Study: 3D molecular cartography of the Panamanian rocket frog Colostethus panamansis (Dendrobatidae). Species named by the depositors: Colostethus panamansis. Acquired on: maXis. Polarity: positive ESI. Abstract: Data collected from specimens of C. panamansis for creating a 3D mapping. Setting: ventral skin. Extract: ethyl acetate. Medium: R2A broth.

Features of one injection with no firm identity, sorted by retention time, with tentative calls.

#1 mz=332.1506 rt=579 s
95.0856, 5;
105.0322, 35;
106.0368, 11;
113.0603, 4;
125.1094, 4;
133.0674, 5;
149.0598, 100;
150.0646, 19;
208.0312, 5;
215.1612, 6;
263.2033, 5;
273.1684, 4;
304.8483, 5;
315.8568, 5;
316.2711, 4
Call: Ion formula probably C18H22NO5+. This ion alone may not settle the call.
Peak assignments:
  95.0856 C7H11+
  105.0322 C7H5O+
  113.0603 C6H9O2+
  149.0598 C9H9O2+

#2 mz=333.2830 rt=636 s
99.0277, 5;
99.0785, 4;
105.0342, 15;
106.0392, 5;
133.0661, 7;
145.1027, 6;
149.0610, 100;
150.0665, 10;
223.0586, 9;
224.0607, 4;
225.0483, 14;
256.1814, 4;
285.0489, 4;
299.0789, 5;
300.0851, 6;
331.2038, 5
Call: Candidate ion formulas, none certain: C22H37O2+, score 0.21.

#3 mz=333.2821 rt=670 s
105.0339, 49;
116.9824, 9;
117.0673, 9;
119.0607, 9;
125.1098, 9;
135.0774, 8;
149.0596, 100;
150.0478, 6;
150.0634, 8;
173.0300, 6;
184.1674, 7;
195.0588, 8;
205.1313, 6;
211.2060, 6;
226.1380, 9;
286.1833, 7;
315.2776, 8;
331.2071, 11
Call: Candidate ion formulas, none certain: C22H37O2+, score 0.15.

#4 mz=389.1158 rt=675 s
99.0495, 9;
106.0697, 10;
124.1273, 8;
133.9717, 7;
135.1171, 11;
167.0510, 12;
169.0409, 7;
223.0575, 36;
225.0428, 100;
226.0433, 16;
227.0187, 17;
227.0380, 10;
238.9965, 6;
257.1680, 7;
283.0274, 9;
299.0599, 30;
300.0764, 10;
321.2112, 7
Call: Ion formula probably C20H16F3N2O3+. A better scan would help confirm this.
Peak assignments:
  299.0599 C16H9F2N2O2+ (C4H7FO lost)
Ranked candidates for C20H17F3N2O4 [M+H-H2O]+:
  floctafenine, O=C(OCC(O)CO)c1ccccc1Nc1ccnc2c(C(F)(F)F)cccc12 14%
  none of these 86%

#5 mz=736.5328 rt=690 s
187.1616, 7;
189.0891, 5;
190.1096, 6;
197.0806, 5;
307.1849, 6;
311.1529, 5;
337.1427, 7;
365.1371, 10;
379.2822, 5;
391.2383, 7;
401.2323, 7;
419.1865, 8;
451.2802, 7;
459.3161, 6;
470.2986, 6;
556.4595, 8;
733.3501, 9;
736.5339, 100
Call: Probably HexCer 34:2;O3, C40H75NO9, as [M+Na]+. This ion alone may not settle the call.
Peak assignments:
  190.1096 C8H16NO4+
  307.1849 C16H28NaO4+
  736.5339 C40H75NNaO9+ (precursor)

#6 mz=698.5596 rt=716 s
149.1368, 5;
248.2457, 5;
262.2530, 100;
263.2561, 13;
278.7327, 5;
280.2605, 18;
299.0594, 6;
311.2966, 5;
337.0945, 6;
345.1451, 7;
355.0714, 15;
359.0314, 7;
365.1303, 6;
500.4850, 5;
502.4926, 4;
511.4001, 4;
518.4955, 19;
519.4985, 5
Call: Tentatively the lipid HexCer 34:2;O2 (C40H75NO8, [M+H]+).
Peak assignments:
  262.2530 C18H32N+
  280.2605 C18H34NO+
  311.2966 C20H39O2+
  500.4850 C34H62NO+
  502.4926 C34H64NO+
  511.4001 C30H55O6+
  518.4955 C34H64NO2+

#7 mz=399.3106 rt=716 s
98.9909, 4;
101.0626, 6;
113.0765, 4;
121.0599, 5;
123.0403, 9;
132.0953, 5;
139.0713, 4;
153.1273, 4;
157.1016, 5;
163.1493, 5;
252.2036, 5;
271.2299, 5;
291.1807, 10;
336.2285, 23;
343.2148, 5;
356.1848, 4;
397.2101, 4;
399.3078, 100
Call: Low-mass fragments fit 163.1493 C12H19+.

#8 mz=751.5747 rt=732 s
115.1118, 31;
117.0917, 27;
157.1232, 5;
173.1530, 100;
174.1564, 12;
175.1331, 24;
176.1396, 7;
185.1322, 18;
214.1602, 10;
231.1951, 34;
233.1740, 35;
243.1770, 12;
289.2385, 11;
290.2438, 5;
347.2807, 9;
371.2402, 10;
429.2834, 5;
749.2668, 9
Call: Ion formula probably C44H79O9+. This ion alone may not settle the call.
Peak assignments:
  115.1118 C7H15O+
  117.0917 C6H13O2+
  157.1232 C9H17O2+
  173.1530 C10H21O2+
  175.1331 C9H19O3+
  185.1322 C14H17+
  231.1951 C13H27O3+
  233.1740 C12H25O4+
  243.1770 C17H23O+
  289.2385 C16H33O4+
  347.2807 C19H39O5+
  429.2834 C23H41O7+

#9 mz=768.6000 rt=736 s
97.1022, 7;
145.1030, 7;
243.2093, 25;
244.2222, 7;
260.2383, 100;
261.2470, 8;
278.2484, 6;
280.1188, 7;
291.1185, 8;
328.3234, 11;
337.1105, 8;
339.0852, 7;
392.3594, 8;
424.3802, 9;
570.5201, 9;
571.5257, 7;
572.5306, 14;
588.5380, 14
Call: Probably HexCer 38:3;O3, C44H81NO9, as [M+H]+.
Peak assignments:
  97.1022 C7H13+
  145.1030 C11H13+
  243.2093 C18H27+
  260.2383 C18H30N+
  278.2484 C18H32NO+
  280.1188 C14H18NO5+
  328.3234 C20H42NO2+
  424.3802 C26H50NO3+
  570.5201 C38H68NO2+
  588.5380 C38H70NO3+

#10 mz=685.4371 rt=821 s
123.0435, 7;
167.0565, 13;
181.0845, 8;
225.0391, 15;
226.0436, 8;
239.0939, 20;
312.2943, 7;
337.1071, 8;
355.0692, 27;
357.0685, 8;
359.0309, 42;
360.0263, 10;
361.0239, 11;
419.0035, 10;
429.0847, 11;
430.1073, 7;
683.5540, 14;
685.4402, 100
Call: Reads as siloxane background ion. A better scan would help confirm this.

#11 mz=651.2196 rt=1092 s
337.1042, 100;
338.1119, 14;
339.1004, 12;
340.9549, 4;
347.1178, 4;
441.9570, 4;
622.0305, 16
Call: Ion formula probably C36H36NaO10+.

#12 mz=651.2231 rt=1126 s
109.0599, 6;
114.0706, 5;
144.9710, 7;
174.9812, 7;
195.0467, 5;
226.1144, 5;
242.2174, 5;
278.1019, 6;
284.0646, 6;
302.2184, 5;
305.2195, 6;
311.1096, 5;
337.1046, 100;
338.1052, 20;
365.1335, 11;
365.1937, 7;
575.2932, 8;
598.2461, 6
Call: Ion formula probably C36H36NaO10+. This ion alone may not settle the call.

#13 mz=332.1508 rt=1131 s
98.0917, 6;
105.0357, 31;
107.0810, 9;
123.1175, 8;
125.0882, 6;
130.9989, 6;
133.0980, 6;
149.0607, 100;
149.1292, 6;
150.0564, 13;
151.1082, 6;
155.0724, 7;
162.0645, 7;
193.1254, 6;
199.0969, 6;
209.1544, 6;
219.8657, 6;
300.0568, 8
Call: Ion formula probably C18H22NO5+.
Peak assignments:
  123.1175 C9H15+
  130.9989 C4H3O5+
  149.0607 C9H9O2+
  150.0564 C8H8NO2+
  199.0969 C10H15O4+
Ranked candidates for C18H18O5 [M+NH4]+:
  Diethylene glycol dibenzoate, O=C(OCCOCCOC(=O)c1ccccc1)c1ccccc1 30%
  none of these 70%
